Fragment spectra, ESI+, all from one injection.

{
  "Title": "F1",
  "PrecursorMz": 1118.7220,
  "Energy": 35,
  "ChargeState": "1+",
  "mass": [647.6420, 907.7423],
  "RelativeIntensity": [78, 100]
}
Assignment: Tentative composition C60H96N9O11+. This ion alone may not settle the call. Confidence 0.68. RT 518 s.

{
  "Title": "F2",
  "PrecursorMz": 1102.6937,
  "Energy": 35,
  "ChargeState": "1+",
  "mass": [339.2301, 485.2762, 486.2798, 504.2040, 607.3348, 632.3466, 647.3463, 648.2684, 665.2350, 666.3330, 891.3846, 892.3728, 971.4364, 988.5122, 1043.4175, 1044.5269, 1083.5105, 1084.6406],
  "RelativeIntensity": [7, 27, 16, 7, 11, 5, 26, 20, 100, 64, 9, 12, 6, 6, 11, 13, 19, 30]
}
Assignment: [M+H]+ of C60H92N8O11; a weak lead is Aureobasidin A, CCC(C)C1NC(=O)C2CCCN2C(=O)C(Cc2ccccc2)N(C)C(=O)C(Cc2ccccc2)NC(=O)C(C(C)C)N(C)C(=O)C(C(C)CC)OC(=O)C(C(C)(C)O)N(C)C(=O)C(CC(C)C)NC(=O)C(C(C)C)N(C)C1=O or something close to it. The selected precursor is its M+1 isotope peak. Confidence 0.52. RT 518 s.

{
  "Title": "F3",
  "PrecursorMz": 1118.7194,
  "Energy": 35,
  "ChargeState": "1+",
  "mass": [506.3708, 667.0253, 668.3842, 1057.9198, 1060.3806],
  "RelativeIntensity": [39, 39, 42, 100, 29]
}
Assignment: Tentative composition C60H96N9O11+. This ion alone may not settle the call. Much of the strong signal is not assigned to this ion. RT 527 s.

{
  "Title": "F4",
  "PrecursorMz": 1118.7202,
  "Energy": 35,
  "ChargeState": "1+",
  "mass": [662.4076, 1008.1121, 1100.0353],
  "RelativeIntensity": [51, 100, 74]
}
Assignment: Tentative composition C60H96N9O11+. This ion alone may not settle the call. Much of the strong signal is not assigned to this ion. RT 529 s.

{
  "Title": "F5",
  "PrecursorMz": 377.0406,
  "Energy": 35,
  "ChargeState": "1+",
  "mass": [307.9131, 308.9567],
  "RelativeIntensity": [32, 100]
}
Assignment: Reads as inorganic or metal-containing ion. A better scan would help confirm this. Confidence 0.78. RT 530 s.

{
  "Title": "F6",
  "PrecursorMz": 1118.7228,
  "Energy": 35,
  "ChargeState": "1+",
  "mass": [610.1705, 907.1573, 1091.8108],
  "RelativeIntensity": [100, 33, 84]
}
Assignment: Tentative composition C60H96N9O11+. This ion alone may not settle the call. Much of the strong signal is not assigned to this ion. RT 531 s.

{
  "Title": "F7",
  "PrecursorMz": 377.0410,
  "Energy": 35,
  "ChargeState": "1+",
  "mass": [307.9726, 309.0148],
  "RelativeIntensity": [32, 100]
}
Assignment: Reads as inorganic or metal-containing ion. A better scan would help confirm this. Confidence 0.78. RT 531 s.

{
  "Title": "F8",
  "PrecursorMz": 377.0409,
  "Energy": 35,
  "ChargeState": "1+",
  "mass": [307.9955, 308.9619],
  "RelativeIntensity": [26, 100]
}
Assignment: Reads as inorganic or metal-containing ion. A better scan would help confirm this. Confidence 0.78. RT 535 s.

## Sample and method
Organism listed for the study: Brassica oleracea var. capitata
Acquired on: LTQ-FT (Thermo Fisher Scientific)
Sample metadata: cultivar: T-767; tissue: leaf; organism: Brassica oleracea var. capitata
Data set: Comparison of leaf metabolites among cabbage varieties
